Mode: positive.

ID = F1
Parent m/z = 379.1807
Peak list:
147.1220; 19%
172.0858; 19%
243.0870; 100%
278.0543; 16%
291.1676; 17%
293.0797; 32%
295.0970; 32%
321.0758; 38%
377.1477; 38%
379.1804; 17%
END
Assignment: Unassigned. Eluted at 3.3 min.

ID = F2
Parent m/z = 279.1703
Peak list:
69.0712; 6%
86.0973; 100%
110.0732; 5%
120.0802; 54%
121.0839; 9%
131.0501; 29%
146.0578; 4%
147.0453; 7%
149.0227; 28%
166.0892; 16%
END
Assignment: Tentatively H-Leu-Phe-OH, CC(C)CC(N)C(=O)NC(Cc1ccccc1)C(=O)O or a related isomer (C15H22N2O3, [M+H]+). Likely class: Carboxylic acids and derivatives. Estimated probability 0.50. Eluted at 3.3 min.
Structure candidates for C15H22N2O3 [M+H]+, most likely first: H-Leu-Phe-OH, CC(C)CC(N)C(=O)NC(Cc1ccccc1)C(=O)O 50%; H-Ile-Phe, CCC(C)C(N)C(=O)NC(Cc1ccccc1)C(=O)O 6%; none of these 44%
Peak formulas, by exact mass: 86.0973: C5H12N+ loss of C10H11NO3; 120.0802: C8H10N+ loss of C7H13NO3; 131.0501: C9H7O+ loss of C6H16N2O2; 149.0227: C8H5O3+ loss of C7H18N2

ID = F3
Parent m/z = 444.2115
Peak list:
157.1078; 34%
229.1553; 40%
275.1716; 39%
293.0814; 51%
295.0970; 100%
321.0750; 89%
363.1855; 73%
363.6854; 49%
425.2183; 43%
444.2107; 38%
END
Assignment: Not annotated. Eluted at 3.4 min.

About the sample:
Source given for the study: food fermentation metagenome
Mass spectrometer: maXis
Preparation in this study: Standard ethanol extraction; C18 reversed-phase UHPLC; Bruker maXis Impact QTOF, positive mode data-dependent MS/MS.
Extract: ethanol
Method: C18 UHPLC, positive mode, maXis Impact
Beverage type: grain/grass
Study: GFOP - Food - Beverage - plate28 beverage
Keywords: food, beverage, GFOP
